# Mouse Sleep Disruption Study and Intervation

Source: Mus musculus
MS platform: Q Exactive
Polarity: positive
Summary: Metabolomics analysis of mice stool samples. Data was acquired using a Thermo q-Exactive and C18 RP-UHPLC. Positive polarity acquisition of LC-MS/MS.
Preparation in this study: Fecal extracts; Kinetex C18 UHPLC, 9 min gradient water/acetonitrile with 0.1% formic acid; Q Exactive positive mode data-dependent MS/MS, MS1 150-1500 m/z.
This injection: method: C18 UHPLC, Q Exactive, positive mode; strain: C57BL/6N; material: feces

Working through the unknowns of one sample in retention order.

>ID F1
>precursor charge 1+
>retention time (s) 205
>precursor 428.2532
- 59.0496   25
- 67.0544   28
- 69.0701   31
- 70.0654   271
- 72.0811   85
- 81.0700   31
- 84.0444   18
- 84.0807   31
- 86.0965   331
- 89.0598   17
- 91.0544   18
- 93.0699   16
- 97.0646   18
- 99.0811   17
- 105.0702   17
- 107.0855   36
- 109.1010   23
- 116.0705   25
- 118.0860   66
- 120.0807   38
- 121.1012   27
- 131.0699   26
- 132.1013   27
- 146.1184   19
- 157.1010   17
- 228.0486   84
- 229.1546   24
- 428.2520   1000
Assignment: Likely formula C22H35N3O4 ([M+Na]+, ion C22H35N3NaO4+). Likely class: Polypeptides. Another ion of the same compound would help confirm this. (p = 0.88).
Fragment ions: 428.2520: precursor; 229.1546: C11H21N2O3+ (C11H14NNaO lost); 157.1010: C12H13+; 146.1184: C7H16NO2+; 132.1013: C6H14NO2+; 131.0699: C6H11O3+; 121.1012: C9H13+; 118.0860: C5H12NO2+; 116.0705: C5H10NO2+; 109.1010: C8H13+; 107.0855: C8H11+; 105.0702: C8H9+; 99.0811: C6H11O+; 97.0646: C6H9O+; 93.0699: C7H9+; 91.0544: C7H7+; 86.0965: C5H12N+; 84.0807: C5H10N+; 84.0444: C4H6NO+; 81.0700: C6H9+; 72.0811: C4H10N+; 70.0654: C4H8N+; 69.0701: C5H9+; 67.0544: C5H7+; 59.0496: C3H7O+

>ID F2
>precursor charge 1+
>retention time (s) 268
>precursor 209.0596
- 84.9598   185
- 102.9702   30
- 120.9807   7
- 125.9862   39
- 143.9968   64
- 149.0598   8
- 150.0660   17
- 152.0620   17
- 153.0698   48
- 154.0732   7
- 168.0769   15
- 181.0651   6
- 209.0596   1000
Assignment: Probably not a sample metabolite as such: calcium adduct ion, CaC8H13N2O2+. (p = 0.51)

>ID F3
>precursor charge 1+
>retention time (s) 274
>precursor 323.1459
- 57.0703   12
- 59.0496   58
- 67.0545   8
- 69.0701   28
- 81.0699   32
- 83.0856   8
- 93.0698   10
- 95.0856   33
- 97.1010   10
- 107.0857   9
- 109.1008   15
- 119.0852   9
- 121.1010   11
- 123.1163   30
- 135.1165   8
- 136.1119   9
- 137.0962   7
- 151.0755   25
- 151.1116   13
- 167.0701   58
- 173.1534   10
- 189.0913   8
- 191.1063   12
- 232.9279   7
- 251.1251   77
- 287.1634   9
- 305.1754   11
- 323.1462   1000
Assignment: Best ion formula, uncertain: C15H24NaO6+. (p = 0.79).
Fragment ions: 323.1462: precursor; 251.1251: C12H20NaO4+ (C3H4O2 lost); 191.1063: C12H15O2+ (C3H9NaO4 lost); 189.0913: C12H13O2+ (C3H11NaO4 lost); 173.1534: C10H21O2+ (C5H3NaO4 lost); 167.0701: C9H11O3+ (C6H13NaO3 lost); 151.1116: C10H15O+ (C5H9NaO5 lost); 151.0755: C9H11O2+ (C6H13NaO4 lost); 137.0962: C9H13O+ (C6H11NaO5 lost); 135.1165: C10H15+ (C5H9NaO6 lost); 123.1163: C9H15+; 121.1010: C9H13+; 119.0852: C9H11+; 109.1008: C8H13+; 107.0857: C8H11+; 97.1010: C7H13+; 95.0856: C7H11+; 93.0698: C7H9+; 83.0856: C6H11+; 81.0699: C6H9+; 69.0701: C5H9+; 67.0545: C5H7+; 59.0496: C3H7O+; 57.0703: C4H9+

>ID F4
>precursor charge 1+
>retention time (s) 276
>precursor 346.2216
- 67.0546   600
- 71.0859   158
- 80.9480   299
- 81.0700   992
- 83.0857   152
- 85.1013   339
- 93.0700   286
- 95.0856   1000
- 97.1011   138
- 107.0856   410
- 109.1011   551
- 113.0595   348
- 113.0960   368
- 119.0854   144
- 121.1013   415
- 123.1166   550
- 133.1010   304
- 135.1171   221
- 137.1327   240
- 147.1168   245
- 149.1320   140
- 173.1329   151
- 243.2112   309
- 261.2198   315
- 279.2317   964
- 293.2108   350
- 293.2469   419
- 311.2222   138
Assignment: Fragments with one fitting formula: 173.1329 C13H17+, 149.1320 C11H17+, 147.1168 C11H15+, 137.1327 C10H17+, 135.1171 C10H15+, 133.1010 C10H13+, 123.1166 C9H15+, 121.1013 C9H13+, 119.0854 C9H11+, 109.1011 C8H13+, 107.0856 C8H11+, 97.1011 C7H13+, 95.0856 C7H11+, 93.0700 C7H9+, 85.1013 C6H13+, 83.0857 C6H11+, 81.0700 C6H9+, 71.0859 C5H11+, 67.0546 C5H7+.

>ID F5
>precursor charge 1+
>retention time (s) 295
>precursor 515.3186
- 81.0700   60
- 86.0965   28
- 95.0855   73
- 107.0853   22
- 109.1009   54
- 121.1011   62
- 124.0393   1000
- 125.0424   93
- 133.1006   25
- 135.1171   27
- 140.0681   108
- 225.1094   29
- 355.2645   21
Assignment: Fragments with one fitting formula: 121.1011 C9H13+, 109.1009 C8H13+, 95.0855 C7H11+, 81.0700 C6H9+.
